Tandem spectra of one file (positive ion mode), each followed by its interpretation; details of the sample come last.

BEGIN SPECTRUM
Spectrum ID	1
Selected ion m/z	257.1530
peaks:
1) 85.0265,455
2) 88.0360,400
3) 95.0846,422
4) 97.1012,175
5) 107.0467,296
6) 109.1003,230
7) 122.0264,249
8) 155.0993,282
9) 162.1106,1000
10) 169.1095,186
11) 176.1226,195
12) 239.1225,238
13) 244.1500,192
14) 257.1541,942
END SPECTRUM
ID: Ion formula probably C17H21O2+. A better scan would help confirm this. Some main peaks are unassigned, so the spectrum may be mixed. Elutes at 6.0 min.

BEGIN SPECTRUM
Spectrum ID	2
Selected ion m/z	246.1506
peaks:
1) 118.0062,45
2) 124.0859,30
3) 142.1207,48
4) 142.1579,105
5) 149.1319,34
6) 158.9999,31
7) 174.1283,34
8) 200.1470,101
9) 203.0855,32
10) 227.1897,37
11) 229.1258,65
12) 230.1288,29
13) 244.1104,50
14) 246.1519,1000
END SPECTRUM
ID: Ion formula probably C12H24NO2S+. A better scan would help confirm this. Elutes at 6.0 min.

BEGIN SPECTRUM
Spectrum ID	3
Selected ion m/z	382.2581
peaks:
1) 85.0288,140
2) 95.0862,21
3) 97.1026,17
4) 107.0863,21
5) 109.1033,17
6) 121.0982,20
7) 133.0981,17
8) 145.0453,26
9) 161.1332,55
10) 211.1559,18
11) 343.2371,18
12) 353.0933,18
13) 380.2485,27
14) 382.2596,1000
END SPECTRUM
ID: Ion formula probably C21H36NO5+. Elutes at 6.0 min.

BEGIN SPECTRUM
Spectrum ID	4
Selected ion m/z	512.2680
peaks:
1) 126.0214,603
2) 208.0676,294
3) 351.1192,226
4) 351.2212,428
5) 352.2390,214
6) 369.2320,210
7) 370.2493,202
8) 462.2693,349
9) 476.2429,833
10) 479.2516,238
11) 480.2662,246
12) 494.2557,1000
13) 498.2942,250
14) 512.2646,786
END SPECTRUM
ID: Likely formula C26H41NO7S ([M+H]+, ion C26H42NO7S+). Likely class: Steroids and steroid derivatives. A better scan would help confirm this. Elutes at 6.1 min.
Annotated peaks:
- m/z 126.0214 C2H8NO3S+
- m/z 476.2429 C26H38NO5S+
- m/z 494.2557 C26H40NO6S+
- m/z 512.2646 precursor
Chance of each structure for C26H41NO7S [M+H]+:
- CC(CCC(=O)NCCS(=O)(=O)O)C1CCC2C3C(=O)C(=O)C4CC(O)CCC4(C)C3CCC12C (in silico) 6%
- CC(CCC(=O)NCCS(=O)(=O)O)C1CCC2C3C(O)CC4=CC(=O)CCC4(C)C3CC(O)C12C (in silico) 5%
- not listed 89%

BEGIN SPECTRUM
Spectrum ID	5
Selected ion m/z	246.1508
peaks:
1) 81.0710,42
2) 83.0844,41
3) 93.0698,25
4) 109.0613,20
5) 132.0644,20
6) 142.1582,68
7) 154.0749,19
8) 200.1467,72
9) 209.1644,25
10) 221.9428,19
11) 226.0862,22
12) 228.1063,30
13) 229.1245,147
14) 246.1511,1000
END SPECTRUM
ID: Likely formula C12H23NO2S ([M+H]+, ion C12H24NO2S+). Elutes at 6.1 min.
Annotated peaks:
- m/z 83.0844 C6H11+
- m/z 93.0698 C7H9+
- m/z 142.1582 C9H20N+
- m/z 200.1467 C11H22NS+
- m/z 229.1245 C12H21O2S+
- m/z 246.1511 precursor

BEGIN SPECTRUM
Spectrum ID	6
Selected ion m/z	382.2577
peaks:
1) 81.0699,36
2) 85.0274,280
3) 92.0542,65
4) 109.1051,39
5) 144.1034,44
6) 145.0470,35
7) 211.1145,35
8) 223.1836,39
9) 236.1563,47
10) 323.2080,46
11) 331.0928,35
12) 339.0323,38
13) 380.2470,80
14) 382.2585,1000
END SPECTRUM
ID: Ion formula probably C21H36NO5+. Elutes at 6.1 min.

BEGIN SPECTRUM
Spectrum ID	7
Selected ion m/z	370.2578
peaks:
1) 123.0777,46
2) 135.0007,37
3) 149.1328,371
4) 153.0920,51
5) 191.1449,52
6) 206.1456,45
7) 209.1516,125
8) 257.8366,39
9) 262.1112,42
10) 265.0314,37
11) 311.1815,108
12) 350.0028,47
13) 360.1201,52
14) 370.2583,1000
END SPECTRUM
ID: Ion formula probably C20H36NO5+. Elutes at 6.1 min.
Annotated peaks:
- m/z 149.1328 C11H17+
- m/z 209.1516 C13H21O2+
- m/z 311.1815 C17H27O5+
- m/z 370.2583 precursor

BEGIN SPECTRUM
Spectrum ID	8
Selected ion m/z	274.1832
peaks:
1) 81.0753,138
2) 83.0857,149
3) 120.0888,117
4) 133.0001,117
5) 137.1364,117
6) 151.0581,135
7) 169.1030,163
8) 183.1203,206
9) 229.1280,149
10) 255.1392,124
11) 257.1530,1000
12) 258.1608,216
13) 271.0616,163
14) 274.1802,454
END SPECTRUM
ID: Ion formula probably C14H28NO2S+. A better scan would help confirm this. Elutes at 6.1 min.
Annotated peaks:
- m/z 83.0857 C6H11+
- m/z 169.1030 C10H17S+
- m/z 183.1203 C11H19S+
- m/z 257.1530 C14H25O2S+
- m/z 274.1802 precursor

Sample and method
Organism: Mus musculus
Mass spectrometer: maXis
Study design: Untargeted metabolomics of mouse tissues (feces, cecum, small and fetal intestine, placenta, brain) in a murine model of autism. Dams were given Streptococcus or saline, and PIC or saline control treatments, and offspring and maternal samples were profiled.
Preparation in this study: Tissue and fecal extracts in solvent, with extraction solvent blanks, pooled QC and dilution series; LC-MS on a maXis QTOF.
Dataset: CalTech murine model autism study
Repository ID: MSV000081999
